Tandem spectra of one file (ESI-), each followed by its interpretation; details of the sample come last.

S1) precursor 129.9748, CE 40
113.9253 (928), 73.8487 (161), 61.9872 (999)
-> Reads as inorganic or metal-containing ion. A better scan would help confirm this. Estimated probability 0.78. RT = 6.4 min

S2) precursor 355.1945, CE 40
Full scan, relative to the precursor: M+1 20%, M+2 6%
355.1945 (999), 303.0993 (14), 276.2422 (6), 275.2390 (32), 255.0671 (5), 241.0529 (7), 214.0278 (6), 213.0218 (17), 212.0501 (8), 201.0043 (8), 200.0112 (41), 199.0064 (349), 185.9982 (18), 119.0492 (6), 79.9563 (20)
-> Ranked ion formulas (unconfirmed): C19H31O4S- 0.71. If right, neutral C19H32O4S, [M-H]-. Under C19H31O4S-: main product ions: 213.0218 C9H9O4S-, 199.0064 C8H7O4S-. RT = 6.3 min

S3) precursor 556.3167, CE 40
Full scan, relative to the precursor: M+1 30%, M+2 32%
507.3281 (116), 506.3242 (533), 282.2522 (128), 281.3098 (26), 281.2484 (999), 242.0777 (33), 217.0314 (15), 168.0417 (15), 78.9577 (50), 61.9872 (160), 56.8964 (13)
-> The ion is C26H52ClNO7P-. RT = 6.3 min

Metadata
Source: Homo sapiens
Mass spectrometer: Thermo Orbitrap Exploris 120
Study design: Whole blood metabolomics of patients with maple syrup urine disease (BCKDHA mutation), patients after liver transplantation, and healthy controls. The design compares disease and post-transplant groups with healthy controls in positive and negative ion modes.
Material: whole blood
Method: negative ion mode, C18
Sample: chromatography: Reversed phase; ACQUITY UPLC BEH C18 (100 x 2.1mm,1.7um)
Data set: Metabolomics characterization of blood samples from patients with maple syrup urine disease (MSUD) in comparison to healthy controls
